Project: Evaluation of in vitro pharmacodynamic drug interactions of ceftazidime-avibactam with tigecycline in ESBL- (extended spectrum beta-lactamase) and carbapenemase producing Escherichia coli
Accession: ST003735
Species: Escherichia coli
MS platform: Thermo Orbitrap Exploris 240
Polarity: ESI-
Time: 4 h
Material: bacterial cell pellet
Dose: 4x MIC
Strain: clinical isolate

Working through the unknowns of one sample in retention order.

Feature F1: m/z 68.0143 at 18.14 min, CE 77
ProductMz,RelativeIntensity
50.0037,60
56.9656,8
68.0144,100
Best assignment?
C3H2NO-; most likely C3H3NO as [M-H]-. No structure assigned.
Peak formulas, by exact mass: 68.0144 = C3H2NO- (precursor) | 50.0037 = C3N- (H2O lost)

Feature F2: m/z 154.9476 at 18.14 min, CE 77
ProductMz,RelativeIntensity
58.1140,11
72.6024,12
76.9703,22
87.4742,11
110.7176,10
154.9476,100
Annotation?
Ion formula probably C2H3O4S2-. A better scan would help confirm this. The spectrum may be mixed.

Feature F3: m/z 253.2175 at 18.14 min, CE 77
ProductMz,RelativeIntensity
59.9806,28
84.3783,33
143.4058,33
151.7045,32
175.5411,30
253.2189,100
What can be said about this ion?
The ion is C16H29O2-. A better scan would help confirm this. Much of the strong signal is not assigned to this ion.

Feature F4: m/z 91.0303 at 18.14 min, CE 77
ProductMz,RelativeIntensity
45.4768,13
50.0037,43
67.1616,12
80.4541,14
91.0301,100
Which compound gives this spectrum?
C5H3N2-; most likely C5H4N2 as [M-H]-. No structure assigned. A better scan would help confirm this.
Possible structures for C5H4N2 [M-H]- (probability): Pyrrole-2-carbonitrile, N#Cc1ccc[nH]1: 0.37 | 1H-pyrrole-3-carbonitrile, N#Cc1cc[nH]c1: 0.06 | other: 0.57
Peak formulas, by exact mass: 91.0301 = C5H3N2- (precursor) | 50.0037 = C3N- (C2H3N lost)

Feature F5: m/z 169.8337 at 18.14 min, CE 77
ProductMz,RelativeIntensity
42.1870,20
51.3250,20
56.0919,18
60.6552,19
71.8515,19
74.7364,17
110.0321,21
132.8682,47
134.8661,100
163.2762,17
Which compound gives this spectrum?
Reads as inorganic or metal-containing ion. A better scan would help confirm this.

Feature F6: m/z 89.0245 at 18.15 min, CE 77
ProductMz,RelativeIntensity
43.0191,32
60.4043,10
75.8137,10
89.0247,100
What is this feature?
The ion is C3H5O3-. A better scan would help confirm this.
Peak formulas, by exact mass: 89.0247 = C3H5O3- (precursor) | 43.0191 = C2H3O- (CH2O2 lost)

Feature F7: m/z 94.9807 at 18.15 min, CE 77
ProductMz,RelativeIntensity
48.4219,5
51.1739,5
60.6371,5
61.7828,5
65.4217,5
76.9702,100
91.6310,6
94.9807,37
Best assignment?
The ion is CH3O3S-. A better scan would help confirm this.
Possible structures for CH4O3S [M-H]- (probability): Methanesulfonic acid, CS(=O)(=O)O: 0.26 | C=S(=O)(O)O: 0.05 | hydroxymethanesulfinic acid, O=S(O)CO: 0.03 | other: 0.66
Peak formulas, by exact mass: 94.9807 = CH3O3S- (precursor) | 76.9702 = CHO2S- (H2O lost)

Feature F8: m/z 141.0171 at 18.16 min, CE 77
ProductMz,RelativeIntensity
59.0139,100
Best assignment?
Ion formula probably C4H6NaO4-. Another ion of the same compound would help confirm this.
Peak formulas, by exact mass: 59.0139 = C2H3O2- (C2H3NaO2 lost)

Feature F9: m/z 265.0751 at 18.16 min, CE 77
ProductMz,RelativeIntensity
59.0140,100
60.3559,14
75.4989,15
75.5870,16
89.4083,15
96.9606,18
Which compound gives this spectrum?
Ion formula probably C10H17O6S-. A better scan would help confirm this.
Peak formulas, by exact mass: 96.9606 = HO4S- (C10H16O2 lost) | 59.0140 = C2H3O2-

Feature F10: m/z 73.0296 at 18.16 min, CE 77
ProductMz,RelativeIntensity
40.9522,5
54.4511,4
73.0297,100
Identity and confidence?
Ion formula probably C3H5O2-. A better scan would help confirm this.

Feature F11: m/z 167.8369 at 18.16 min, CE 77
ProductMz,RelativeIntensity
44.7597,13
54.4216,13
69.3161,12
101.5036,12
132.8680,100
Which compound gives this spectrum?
Reads as inorganic or metal-containing ion. A better scan would help confirm this.

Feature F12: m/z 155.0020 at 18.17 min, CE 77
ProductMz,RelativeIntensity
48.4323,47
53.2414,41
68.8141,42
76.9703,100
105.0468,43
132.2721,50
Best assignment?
Ion formula probably C3H7O5S-. A better scan would help confirm this.

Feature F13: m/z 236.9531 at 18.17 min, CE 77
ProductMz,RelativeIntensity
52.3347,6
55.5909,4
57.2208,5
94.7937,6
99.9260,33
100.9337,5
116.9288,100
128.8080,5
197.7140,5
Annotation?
Reads as inorganic or metal-containing ion. A better scan would help confirm this.

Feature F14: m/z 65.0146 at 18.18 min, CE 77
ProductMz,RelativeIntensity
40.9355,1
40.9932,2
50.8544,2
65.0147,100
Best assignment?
The ion is C3HN2-. A better scan would help confirm this.

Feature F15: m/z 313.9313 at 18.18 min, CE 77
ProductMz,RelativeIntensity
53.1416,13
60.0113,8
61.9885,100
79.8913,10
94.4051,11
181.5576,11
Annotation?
Reads as inorganic or metal-containing ion. A better scan would help confirm this.

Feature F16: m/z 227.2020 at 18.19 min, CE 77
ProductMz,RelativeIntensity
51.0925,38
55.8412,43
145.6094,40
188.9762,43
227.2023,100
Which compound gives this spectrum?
Ion formula probably C14H27O2-. A better scan would help confirm this. Much of the strong signal is not assigned to this ion.

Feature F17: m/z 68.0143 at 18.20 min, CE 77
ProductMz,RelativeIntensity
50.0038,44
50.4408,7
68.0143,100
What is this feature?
C3H2NO-; most likely C3H3NO as [M-H]-. No structure assigned. A better scan would help confirm this.
Possible structures for C3H3NO [M-H]- (probability): 2-aminocycloprop-2-en-1-one, Nc1cc1=O: 0.11 | Propiolamide, C#CC(N)=O: 0.08 | 3-iminoprop-2-enal, N=C=CC=O: 0.06 | Isoxazole, c1cnoc1: 0.03 | other: 0.72
Peak formulas, by exact mass: 68.0143 = C3H2NO- (precursor) | 50.0038 = C3N- (H2O lost)

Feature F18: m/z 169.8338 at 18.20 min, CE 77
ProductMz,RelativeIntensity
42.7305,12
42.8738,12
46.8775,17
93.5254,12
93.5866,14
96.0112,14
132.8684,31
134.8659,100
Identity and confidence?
Reads as inorganic or metal-containing ion. A better scan would help confirm this.

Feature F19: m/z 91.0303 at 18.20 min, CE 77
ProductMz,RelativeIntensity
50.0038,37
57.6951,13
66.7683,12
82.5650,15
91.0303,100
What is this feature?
The ion is C5H3N2-. A better scan would help confirm this.

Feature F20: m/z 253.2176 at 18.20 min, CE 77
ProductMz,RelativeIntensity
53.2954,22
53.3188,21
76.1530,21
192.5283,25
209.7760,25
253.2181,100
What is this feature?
The ion is C16H29O2-. A better scan would help confirm this. Much of the strong signal is not assigned to this ion.

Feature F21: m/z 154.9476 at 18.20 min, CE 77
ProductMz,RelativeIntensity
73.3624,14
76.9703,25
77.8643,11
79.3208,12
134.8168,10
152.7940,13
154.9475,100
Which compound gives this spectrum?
Ion formula probably C2H3O4S2-. A better scan would help confirm this. The spectrum may be mixed.

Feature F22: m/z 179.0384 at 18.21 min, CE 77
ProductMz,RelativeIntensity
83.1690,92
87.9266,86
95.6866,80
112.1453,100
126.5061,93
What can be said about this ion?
Ion formula probably C6H11O4S-. A better scan would help confirm this. Much of the strong signal is not assigned to this ion.

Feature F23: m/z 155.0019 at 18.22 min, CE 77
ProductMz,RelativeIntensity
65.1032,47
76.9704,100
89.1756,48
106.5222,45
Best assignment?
The ion is C3H7O5S-. A better scan would help confirm this.

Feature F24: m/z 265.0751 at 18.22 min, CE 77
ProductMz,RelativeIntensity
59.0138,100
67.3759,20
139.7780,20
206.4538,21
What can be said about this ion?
The ion is C10H17O6S-. A better scan would help confirm this.
Peak formulas, by exact mass: 59.0138 = C2H3O2-

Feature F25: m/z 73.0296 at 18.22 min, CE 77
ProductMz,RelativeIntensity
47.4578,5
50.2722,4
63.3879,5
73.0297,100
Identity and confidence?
Ion formula probably C3H5O2-. A better scan would help confirm this.

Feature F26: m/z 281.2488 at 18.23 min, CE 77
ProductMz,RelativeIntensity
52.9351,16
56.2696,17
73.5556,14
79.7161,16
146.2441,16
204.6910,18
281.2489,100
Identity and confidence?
Ion formula probably C18H33O2-. A better scan would help confirm this.

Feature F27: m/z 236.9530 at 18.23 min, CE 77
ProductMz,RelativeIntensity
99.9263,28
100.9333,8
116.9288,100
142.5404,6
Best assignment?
Reads as inorganic or metal-containing ion. A better scan would help confirm this.

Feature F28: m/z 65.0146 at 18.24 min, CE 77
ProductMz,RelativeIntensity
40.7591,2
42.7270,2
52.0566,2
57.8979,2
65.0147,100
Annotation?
The ion is C3HN2-. A better scan would help confirm this.

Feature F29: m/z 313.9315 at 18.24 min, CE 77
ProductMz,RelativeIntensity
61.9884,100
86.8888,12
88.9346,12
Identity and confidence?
Reads as inorganic or metal-containing ion. A better scan would help confirm this.

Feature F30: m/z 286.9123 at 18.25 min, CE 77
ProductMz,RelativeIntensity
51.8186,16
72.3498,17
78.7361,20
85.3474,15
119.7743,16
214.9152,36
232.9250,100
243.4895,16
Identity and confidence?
Reads as inorganic or metal-containing ion. A better scan would help confirm this.

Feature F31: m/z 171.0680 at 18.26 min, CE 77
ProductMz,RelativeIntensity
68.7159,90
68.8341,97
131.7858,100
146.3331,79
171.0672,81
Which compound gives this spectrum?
The ion is C9H7N4-. A better scan would help confirm this. Much of the strong signal is not assigned to this ion. The spectrum may be mixed.

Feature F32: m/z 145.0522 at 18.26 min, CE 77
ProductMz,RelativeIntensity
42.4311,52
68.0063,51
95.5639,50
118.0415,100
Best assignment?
The ion is C7H5N4-. A better scan would help confirm this. Much of the strong signal is not assigned to this ion.

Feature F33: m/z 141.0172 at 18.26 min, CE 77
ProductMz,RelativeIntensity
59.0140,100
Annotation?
Ion formula probably C4H6NaO4-. Another ion of the same compound would help confirm this.
Peak formulas, by exact mass: 59.0140 = C2H3O2- (C2H3NaO2 lost)

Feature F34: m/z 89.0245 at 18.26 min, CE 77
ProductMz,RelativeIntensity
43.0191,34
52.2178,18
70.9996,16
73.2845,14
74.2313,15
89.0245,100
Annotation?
The ion is C3H5O3-. A better scan would help confirm this.
